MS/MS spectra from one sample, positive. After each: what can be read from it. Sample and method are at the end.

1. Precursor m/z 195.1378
- 55.0550; 17 C4H7+
- 67.0548; 19 C5H7+
- 69.0704; 19 C5H9+
- 79.0547; 28 C6H7+
- 81.0340; 87 C5H5O+
- 81.0705; 37 C6H9+
- 89.0603; 21
- 93.0703; 29 C7H9+
- 95.0497; 16 C6H7O+
- 95.0859; 23 C7H11+
- 107.0857; 32 C8H11+
- 121.1013; 18 C9H13+
- 135.0806; 18 C9H11O+
- 135.1171; 24 C10H15+
- 138.0660; 24
- 163.0390; 100
- 177.1273; 23 C12H17O+
- 195.1368; 45 C12H19O2+ precursor
Call: The ion is C12H19O2+. Estimated probability 1.00. Eluted at 157 s.

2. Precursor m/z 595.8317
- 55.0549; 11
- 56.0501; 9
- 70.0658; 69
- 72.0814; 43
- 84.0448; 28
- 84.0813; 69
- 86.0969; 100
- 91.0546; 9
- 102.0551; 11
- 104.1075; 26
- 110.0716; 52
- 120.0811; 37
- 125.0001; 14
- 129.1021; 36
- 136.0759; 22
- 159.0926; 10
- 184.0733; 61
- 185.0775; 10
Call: By mass alone: 159.0926 C10H11N2+, 136.0759 C8H10NO+, 120.0811 C8H10N+, 110.0716 C5H8N3+, 104.1075 C5H14NO+, 102.0551 C4H8NO2+, 91.0546 C7H7+, 86.0969 C5H12N+, 84.0813 C5H10N+, 84.0448 C4H6NO+, 72.0814 C4H10N+, 70.0658 C4H8N+, 56.0501 C3H6N+, 55.0549 C4H7+. Often a marker: 136.0759 (tyrosine immonium), 120.0811 (phenylalanine immonium), 110.0716 (histidine immonium); isomers are possible. No confident formula. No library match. Eluted at 157 s.

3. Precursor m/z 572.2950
- 56.0502; 6 C3H6N+
- 70.0657; 23 C4H8N+
- 71.0736; 7
- 72.0813; 12 C4H10N+
- 84.0449; 6 C4H6NO+
- 84.0812; 22 C5H10N+
- 86.0969; 68 C5H12N+
- 91.0548; 7 C7H7+
- 104.1073; 100 C5H14NO+
- 110.0717; 24
- 120.0811; 9 C8H10N+
- 129.1023; 10
- 136.0755; 5 C8H10NO+
- 146.9815; 14
- 184.0731; 15 C5H15NO4P+
- 389.2297; 31 C16H38O8P+
- 513.2219; 77
- 572.2947; 38 C28H47NO9P+ precursor
Call: A weak lead: LPS 22:5, C28H46NO9P, [M+H]+. A better scan would help confirm this. Estimated probability 0.58. Eluted at 159 s.

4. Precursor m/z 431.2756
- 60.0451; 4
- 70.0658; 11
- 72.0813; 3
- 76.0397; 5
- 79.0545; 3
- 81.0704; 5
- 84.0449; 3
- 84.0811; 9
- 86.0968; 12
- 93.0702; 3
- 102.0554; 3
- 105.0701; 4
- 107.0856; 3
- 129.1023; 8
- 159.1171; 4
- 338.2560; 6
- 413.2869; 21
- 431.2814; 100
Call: By mass alone: 159.1171 C12H15+, 107.0856 C8H11+, 105.0701 C8H9+, 102.0554 C4H8NO2+, 93.0702 C7H9+, 86.0968 C5H12N+, 84.0811 C5H10N+, 84.0449 C4H6NO+, 81.0704 C6H9+, 79.0545 C6H7+, 76.0397 C2H6NO2+, 72.0813 C4H10N+, 70.0658 C4H8N+, 60.0451 C2H6NO+. Often a marker: 84.0811 (lysine or pipecolate immonium), 70.0658 (proline immonium); isomers are possible. No confident formula. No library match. Eluted at 162 s.

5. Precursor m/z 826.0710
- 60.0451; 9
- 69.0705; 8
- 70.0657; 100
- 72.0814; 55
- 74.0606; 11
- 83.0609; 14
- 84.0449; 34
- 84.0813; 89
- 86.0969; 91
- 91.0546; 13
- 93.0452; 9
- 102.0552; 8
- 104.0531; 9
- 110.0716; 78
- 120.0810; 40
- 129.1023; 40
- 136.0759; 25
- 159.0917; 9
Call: By mass alone: 159.0917 C10H11N2+, 136.0759 C8H10NO+, 120.0810 C8H10N+, 110.0716 C5H8N3+, 102.0552 C4H8NO2+, 93.0452 C5H5N2+, 91.0546 C7H7+, 86.0969 C5H12N+, 84.0813 C5H10N+, 84.0449 C4H6NO+, 83.0609 C4H7N2+, 74.0606 C3H8NO+, 72.0814 C4H10N+, 70.0657 C4H8N+, 69.0705 C5H9+, 60.0451 C2H6NO+. Often a marker: 136.0759 (tyrosine immonium), 120.0810 (phenylalanine immonium), 110.0716 (histidine immonium); isomers are possible. No confident formula. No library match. Eluted at 167 s.

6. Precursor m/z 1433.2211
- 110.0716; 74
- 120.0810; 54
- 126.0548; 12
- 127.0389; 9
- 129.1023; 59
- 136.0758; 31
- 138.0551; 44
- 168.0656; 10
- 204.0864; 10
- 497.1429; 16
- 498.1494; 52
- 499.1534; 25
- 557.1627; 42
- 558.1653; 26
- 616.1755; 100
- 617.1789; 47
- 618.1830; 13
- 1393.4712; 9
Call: By mass alone: 120.0810 C8H10N+, 110.0716 C5H8N3+. Often a marker: 120.0810 (phenylalanine immonium), 110.0716 (histidine immonium); isomers are possible. No confident formula. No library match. Eluted at 168 s.

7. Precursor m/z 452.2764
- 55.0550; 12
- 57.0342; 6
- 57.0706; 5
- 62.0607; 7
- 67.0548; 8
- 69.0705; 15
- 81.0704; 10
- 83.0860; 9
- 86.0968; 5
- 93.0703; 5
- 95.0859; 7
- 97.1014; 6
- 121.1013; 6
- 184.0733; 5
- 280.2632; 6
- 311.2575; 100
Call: The ion is C21H43NO7P+. Eluted at 168 s.

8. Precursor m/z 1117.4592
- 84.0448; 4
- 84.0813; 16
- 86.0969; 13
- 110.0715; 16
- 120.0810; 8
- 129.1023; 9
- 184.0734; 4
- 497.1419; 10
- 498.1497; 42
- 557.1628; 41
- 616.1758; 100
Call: By mass alone: 120.0810 C8H10N+, 110.0715 C5H8N3+, 86.0969 C5H12N+, 84.0813 C5H10N+. Often a marker: 110.0715 (histidine immonium), 84.0813 (lysine or pipecolate immonium); isomers are possible. No confident formula. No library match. Eluted at 172 s.

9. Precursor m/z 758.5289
- 60.0815; 6 C3H10N+
- 86.0969; 31 C5H12N+
- 124.9999; 21 C2H6O4P+
- 184.0733; 100 C5H15NO4P+
Call: Ion formula probably C41H77NO9P+. Estimated probability 0.68. Eluted at 201 s.

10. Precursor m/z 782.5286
- 60.0815; 7 C3H10N+
- 86.0969; 33 C5H12N+
- 98.9846; 4 H4O4P+
- 124.9999; 22 C2H6O4P+
- 184.0733; 100 C5H15NO4P+
Call: Ion formula probably C43H77NO9P+. Eluted at 204 s.

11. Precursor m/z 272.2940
- 56.9164; 2
- 57.0706; 20 C4H9+
- 62.0607; 18 C2H8NO+
- 71.0861; 13 C5H11+
- 72.0449; 2
- 85.1016; 4 C6H13+
- 90.0553; 30
- 134.0652; 2
- 254.2098; 2
- 254.2480; 3
- 272.2944; 100 C17H38NO+ precursor
Call: Ion formula probably C17H38NO+. Estimated probability 0.58. Eluted at 204 s.
Candidates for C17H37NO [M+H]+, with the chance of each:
- CCCCCCCCCCCCCC(C)NCCO (in silico): 11%
- none of these: 89%

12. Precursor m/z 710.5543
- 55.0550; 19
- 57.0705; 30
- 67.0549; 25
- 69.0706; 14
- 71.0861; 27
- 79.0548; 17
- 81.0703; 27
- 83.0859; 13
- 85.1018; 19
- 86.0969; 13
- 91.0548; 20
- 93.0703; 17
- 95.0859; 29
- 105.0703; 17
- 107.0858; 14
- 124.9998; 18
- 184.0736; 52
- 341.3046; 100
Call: By mass alone: 107.0858 C8H11+, 105.0703 C8H9+, 95.0859 C7H11+, 93.0703 C7H9+, 91.0548 C7H7+, 86.0969 C5H12N+, 85.1018 C6H13+, 83.0859 C6H11+, 81.0703 C6H9+, 79.0548 C6H7+, 71.0861 C5H11+, 69.0706 C5H9+, 67.0549 C5H7+, 57.0705 C4H9+, 55.0550 C4H7+. Often a marker: 91.0548 (benzyl or tropylium); isomers are possible. No confident formula. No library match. Eluted at 223 s.

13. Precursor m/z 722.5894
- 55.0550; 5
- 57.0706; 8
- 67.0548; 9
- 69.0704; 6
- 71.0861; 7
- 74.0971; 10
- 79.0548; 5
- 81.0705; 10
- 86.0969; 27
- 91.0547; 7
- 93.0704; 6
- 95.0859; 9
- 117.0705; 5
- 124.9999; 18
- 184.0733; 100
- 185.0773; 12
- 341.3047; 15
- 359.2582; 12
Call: By mass alone: 117.0705 C9H9+, 95.0859 C7H11+, 93.0704 C7H9+, 91.0547 C7H7+, 86.0969 C5H12N+, 81.0705 C6H9+, 74.0971 C4H12N+, 71.0861 C5H11+, 69.0704 C5H9+, 67.0548 C5H7+, 57.0706 C4H9+. Ranked ion formulas (unconfirmed): C41H81NNaO7+ (score 0.11, explains 95%). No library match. Eluted at 225 s.

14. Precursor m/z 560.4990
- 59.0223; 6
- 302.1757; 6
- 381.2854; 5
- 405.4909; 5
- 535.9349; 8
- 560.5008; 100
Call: The ion is C34H67NNaO3+. This ion alone may not settle the call. Eluted at 237 s.

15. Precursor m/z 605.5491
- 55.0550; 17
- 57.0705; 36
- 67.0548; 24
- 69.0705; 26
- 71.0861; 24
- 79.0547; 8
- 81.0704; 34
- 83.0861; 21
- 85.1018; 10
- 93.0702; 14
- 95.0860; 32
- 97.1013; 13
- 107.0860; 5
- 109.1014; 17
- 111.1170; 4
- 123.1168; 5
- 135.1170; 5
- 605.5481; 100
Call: Ranked ion formulas (unconfirmed): C39H73O4+ (score 0.89, explains 97%). Under C39H73O4+: fragments: 135.1170 C10H15+, 123.1168 C9H15+, 111.1170 C8H15+, 109.1014 C8H13+, 107.0860 C8H11+, 97.1013 C7H13+, 95.0860 C7H11+, 93.0702 C7H9+, 85.1018 C6H13+, 83.0861 C6H11+, 81.0704 C6H9+, 79.0547 C6H7+, 71.0861 C5H11+, 69.0705 C5H9+, 67.0548 C5H7+, 57.0705 C4H9+, 55.0550 C4H7+. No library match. Eluted at 237 s.

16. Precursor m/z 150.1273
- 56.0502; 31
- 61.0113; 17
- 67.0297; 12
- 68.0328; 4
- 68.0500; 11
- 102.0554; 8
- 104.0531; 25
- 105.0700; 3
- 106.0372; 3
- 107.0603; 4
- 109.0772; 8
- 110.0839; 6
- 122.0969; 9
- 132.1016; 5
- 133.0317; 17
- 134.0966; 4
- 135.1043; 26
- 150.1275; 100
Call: The ion is C10H16N+. Eluted at 240 s.

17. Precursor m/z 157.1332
- 70.0657; 34 C4H8N+
- 72.0814; 21 C4H10N+
- 74.9383; 5
- 86.0968; 10 C5H12N+
- 88.0761; 10 C4H10NO+
- 96.0811; 22 C6H10N+
- 100.1124; 6 C6H14N+
- 113.1075; 100 C6H13N2+
- 114.0916; 11 C6H12NO+
- 115.9644; 5
- 116.0709; 5
- 157.1336; 26 C8H17N2O+ precursor
Call: Ion C8H17N2O+, likely [M+H]+ of C8H16N2O; structure open. Estimated probability 0.85. Eluted at 241 s.

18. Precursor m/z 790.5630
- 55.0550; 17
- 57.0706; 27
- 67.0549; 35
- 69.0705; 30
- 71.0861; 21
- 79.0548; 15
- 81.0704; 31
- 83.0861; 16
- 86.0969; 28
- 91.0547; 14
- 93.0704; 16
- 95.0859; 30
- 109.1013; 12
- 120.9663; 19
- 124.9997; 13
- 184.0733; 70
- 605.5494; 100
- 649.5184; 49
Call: By mass alone: 109.1013 C8H13+, 95.0859 C7H11+, 93.0704 C7H9+, 91.0547 C7H7+, 86.0969 C5H12N+, 83.0861 C6H11+, 81.0704 C6H9+, 79.0548 C6H7+, 71.0861 C5H11+, 69.0705 C5H9+, 67.0549 C5H7+, 57.0706 C4H9+, 55.0550 C4H7+. No confident formula. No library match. Eluted at 255 s.

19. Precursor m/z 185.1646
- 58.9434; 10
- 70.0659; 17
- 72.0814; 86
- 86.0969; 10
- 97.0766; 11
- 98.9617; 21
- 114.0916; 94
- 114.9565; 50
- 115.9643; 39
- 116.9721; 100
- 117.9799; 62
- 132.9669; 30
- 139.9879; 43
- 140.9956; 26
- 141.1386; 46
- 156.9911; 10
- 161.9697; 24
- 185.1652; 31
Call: Ion formula probably C10H21N2O+. Some main peaks are unassigned, so the spectrum may be mixed. Eluted at 324 s.

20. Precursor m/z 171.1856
- 55.0550; 6 C4H7+
- 72.0450; 15
- 72.0814; 13 C4H10N+
- 83.0861; 5 C6H11+
- 84.0449; 37
- 89.0714; 13
- 100.1125; 100 C6H14N+
- 113.1076; 7 C6H13N2+
- 128.1438; 4 C8H18N+
- 130.0500; 31
- 142.1465; 12
- 171.1854; 7 C10H23N2+ precursor
Call: Ion C10H23N2+, likely [M+H]+ of C10H22N2; structure open. Estimated probability 0.79. Eluted at 343 s.

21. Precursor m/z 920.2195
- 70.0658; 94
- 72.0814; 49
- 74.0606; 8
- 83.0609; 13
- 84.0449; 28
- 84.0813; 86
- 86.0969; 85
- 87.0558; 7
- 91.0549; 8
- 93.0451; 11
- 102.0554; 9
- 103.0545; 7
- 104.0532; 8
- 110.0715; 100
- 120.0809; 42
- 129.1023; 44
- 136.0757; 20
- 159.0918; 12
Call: By mass alone: 159.0918 C10H11N2+, 120.0809 C8H10N+, 110.0715 C5H8N3+, 103.0545 C8H7+, 102.0554 C4H8NO2+, 93.0451 C5H5N2+, 91.0549 C7H7+, 87.0558 C3H7N2O+, 86.0969 C5H12N+, 84.0813 C5H10N+, 84.0449 C4H6NO+, 83.0609 C4H7N2+, 74.0606 C3H8NO+, 72.0814 C4H10N+, 70.0658 C4H8N+. Often a marker: 120.0809 (phenylalanine immonium), 110.0715 (histidine immonium), 84.0813 (lysine or pipecolate immonium); isomers are possible. No confident formula. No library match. Eluted at 346 s.

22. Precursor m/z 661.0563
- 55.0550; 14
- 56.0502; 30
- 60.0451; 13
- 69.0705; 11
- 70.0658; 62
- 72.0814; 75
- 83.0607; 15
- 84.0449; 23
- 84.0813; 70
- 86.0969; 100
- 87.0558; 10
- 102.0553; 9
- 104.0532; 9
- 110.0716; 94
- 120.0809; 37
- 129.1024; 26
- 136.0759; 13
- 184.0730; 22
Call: By mass alone: 136.0759 C8H10NO+, 129.1024 C6H13N2O+, 120.0809 C8H10N+, 110.0716 C5H8N3+, 102.0553 C4H8NO2+, 87.0558 C3H7N2O+, 86.0969 C5H12N+, 84.0813 C5H10N+, 84.0449 C4H6NO+, 83.0607 C4H7N2+, 72.0814 C4H10N+, 70.0658 C4H8N+, 69.0705 C5H9+, 60.0451 C2H6NO+, 56.0502 C3H6N+, 55.0550 C4H7+. Often a marker: 120.0809 (phenylalanine immonium), 110.0716 (histidine immonium), 84.0813 (lysine or pipecolate immonium); isomers are possible. No confident formula. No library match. Eluted at 347 s.

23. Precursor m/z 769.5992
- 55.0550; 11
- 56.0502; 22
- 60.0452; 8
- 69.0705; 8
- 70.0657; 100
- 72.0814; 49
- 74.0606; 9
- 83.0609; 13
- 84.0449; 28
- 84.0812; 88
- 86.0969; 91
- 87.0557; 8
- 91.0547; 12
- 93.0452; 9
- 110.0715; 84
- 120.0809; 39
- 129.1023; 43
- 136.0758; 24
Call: By mass alone: 136.0758 C8H10NO+, 120.0809 C8H10N+, 110.0715 C5H8N3+, 93.0452 C5H5N2+, 91.0547 C7H7+, 87.0557 C3H7N2O+, 86.0969 C5H12N+, 84.0812 C5H10N+, 84.0449 C4H6NO+, 83.0609 C4H7N2+, 74.0606 C3H8NO+, 72.0814 C4H10N+, 70.0657 C4H8N+, 69.0705 C5H9+, 60.0452 C2H6NO+, 56.0502 C3H6N+, 55.0550 C4H7+. Often a marker: 136.0758 (tyrosine immonium), 120.0809 (phenylalanine immonium), 110.0715 (histidine immonium); isomers are possible. No confident formula. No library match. Eluted at 348 s.

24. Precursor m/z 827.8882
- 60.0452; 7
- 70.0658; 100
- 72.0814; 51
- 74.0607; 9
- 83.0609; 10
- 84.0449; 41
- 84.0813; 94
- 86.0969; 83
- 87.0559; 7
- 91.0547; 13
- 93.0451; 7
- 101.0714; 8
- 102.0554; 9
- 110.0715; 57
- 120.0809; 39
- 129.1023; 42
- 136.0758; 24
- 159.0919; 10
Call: By mass alone: 159.0919 C10H11N2+, 136.0758 C8H10NO+, 120.0809 C8H10N+, 110.0715 C5H8N3+, 102.0554 C4H8NO2+, 101.0714 C4H9N2O+, 93.0451 C5H5N2+, 91.0547 C7H7+, 87.0559 C3H7N2O+, 86.0969 C5H12N+, 84.0813 C5H10N+, 84.0449 C4H6NO+, 83.0609 C4H7N2+, 74.0607 C3H8NO+, 72.0814 C4H10N+, 70.0658 C4H8N+, 60.0452 C2H6NO+. Often a marker: 136.0758 (tyrosine immonium), 120.0809 (phenylalanine immonium), 110.0715 (histidine immonium); isomers are possible. No confident formula. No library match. Eluted at 354 s.

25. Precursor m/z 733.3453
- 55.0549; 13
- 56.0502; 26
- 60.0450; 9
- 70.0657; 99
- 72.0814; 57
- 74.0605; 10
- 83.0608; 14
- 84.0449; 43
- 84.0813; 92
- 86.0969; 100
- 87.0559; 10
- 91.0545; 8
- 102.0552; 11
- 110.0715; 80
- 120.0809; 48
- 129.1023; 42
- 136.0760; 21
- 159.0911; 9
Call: By mass alone: 136.0760 C8H10NO+, 129.1023 C6H13N2O+, 120.0809 C8H10N+, 110.0715 C5H8N3+, 102.0552 C4H8NO2+, 91.0545 C7H7+, 87.0559 C3H7N2O+, 86.0969 C5H12N+, 84.0813 C5H10N+, 84.0449 C4H6NO+, 83.0608 C4H7N2+, 74.0605 C3H8NO+, 72.0814 C4H10N+, 70.0657 C4H8N+, 60.0450 C2H6NO+, 56.0502 C3H6N+, 55.0549 C4H7+. Often a marker: 136.0760 (tyrosine immonium), 120.0809 (phenylalanine immonium), 110.0715 (histidine immonium); isomers are possible. No confident formula. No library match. Eluted at 355 s.

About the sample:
Instrument: Q Exactive Plus
Preparation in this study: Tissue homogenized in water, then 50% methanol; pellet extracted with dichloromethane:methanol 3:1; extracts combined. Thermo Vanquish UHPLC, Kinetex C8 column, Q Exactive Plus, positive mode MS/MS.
Run type: pooled QC
Method: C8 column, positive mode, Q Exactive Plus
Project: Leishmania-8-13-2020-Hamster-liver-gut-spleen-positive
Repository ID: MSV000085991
